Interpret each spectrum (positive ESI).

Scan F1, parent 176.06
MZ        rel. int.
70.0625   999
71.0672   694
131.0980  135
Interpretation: Likely inorganic or metal-containing ion. This scan alone may not settle the call. RT = 1.0 min

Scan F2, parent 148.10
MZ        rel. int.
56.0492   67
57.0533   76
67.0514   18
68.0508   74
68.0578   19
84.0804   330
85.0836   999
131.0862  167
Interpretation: Likely inorganic or metal-containing ion. This scan alone may not settle the call. RT = 1.0 min

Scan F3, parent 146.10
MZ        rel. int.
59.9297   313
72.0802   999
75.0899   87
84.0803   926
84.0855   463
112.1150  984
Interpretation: Likely inorganic or metal-containing ion. This scan alone may not settle the call. RT = 1.0 min

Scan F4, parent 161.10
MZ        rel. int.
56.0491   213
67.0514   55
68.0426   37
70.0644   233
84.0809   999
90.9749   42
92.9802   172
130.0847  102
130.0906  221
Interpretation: Likely inorganic or metal-containing ion. This scan alone may not settle the call. RT = 1.0 min

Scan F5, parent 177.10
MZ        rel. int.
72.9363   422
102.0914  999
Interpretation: Likely inorganic or metal-containing ion. This scan alone may not settle the call. RT = 1.0 min

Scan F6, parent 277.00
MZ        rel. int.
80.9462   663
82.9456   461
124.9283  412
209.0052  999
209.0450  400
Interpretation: Likely inorganic or metal-containing ion. This scan alone may not settle the call. RT = 1.0 min

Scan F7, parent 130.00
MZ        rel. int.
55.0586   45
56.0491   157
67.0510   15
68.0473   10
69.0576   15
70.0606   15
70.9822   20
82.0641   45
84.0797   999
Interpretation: Likely inorganic or metal-containing ion. This scan alone may not settle the call. RT = 1.0 min

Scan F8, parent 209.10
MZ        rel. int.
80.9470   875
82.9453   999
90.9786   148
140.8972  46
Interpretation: Likely inorganic or metal-containing ion. RT = 1.0 min

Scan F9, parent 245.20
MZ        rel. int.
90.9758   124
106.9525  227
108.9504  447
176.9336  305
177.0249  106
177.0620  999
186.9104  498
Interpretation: Likely inorganic or metal-containing ion. This scan alone may not settle the call. RT = 1.0 min

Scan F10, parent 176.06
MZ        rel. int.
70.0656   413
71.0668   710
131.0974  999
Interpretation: Likely inorganic or metal-containing ion. This scan alone may not settle the call. RT = 1.0 min

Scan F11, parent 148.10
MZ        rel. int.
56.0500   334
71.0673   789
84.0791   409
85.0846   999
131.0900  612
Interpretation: Likely inorganic or metal-containing ion. This scan alone may not settle the call. RT = 1.0 min

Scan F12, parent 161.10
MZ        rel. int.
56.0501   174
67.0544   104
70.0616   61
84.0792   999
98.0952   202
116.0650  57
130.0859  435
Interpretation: Likely inorganic or metal-containing ion. This scan alone may not settle the call. RT = 1.0 min

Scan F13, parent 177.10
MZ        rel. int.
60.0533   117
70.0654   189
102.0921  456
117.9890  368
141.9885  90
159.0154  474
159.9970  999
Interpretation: Likely inorganic or metal-containing ion. This scan alone may not settle the call. RT = 1.0 min

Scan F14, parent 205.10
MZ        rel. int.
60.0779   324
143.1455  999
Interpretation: Likely inorganic or metal-containing ion. This scan alone may not settle the call. RT = 1.0 min

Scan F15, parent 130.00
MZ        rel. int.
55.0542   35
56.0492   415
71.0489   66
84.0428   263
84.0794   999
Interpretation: Likely inorganic or metal-containing ion. This scan alone may not settle the call. RT = 1.0 min

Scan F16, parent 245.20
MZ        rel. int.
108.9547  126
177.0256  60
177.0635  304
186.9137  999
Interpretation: Likely inorganic or metal-containing ion. This scan alone may not settle the call. RT = 1.0 min

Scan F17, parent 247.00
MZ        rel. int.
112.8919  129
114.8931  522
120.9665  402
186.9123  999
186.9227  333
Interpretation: Likely inorganic or metal-containing ion. This scan alone may not settle the call. RT = 1.0 min

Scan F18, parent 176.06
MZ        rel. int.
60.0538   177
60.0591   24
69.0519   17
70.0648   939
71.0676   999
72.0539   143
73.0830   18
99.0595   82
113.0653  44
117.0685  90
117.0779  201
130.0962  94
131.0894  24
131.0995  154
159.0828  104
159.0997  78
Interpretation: Likely inorganic or metal-containing ion. This scan alone may not settle the call. RT = 1.0 min

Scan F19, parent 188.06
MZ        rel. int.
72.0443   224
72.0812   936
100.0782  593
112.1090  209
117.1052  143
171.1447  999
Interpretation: Likely inorganic or metal-containing ion. This scan alone may not settle the call. RT = 1.0 min

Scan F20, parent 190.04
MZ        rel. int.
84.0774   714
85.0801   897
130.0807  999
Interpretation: Likely inorganic or metal-containing ion. This scan alone may not settle the call. RT = 1.0 min

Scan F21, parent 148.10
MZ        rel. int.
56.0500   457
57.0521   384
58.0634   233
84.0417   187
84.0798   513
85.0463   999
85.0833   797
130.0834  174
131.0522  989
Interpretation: Likely inorganic or metal-containing ion. This scan alone may not settle the call. RT = 1.0 min

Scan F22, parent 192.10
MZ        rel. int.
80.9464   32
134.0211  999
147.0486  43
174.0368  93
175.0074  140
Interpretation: Likely inorganic or metal-containing ion. This scan alone may not settle the call. RT = 1.0 min

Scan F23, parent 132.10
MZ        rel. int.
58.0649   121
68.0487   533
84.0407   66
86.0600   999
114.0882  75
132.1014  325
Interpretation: Unknown. RT = 1.1 min

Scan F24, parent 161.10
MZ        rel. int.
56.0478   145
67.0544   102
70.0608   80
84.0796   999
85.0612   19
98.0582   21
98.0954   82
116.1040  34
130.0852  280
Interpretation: Likely inorganic or metal-containing ion. This scan alone may not settle the call. RT = 1.1 min

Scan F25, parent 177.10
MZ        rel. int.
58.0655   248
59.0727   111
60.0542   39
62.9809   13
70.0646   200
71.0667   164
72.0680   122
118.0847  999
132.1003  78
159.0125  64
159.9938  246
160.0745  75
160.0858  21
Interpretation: Likely inorganic or metal-containing ion. This scan alone may not settle the call. RT = 1.1 min

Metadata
Source: Mus musculus
Acquired on: ABI Sciex 5600 TripleTOF
Treatment: PCB126
Material: serum
Genotype: wild type
Run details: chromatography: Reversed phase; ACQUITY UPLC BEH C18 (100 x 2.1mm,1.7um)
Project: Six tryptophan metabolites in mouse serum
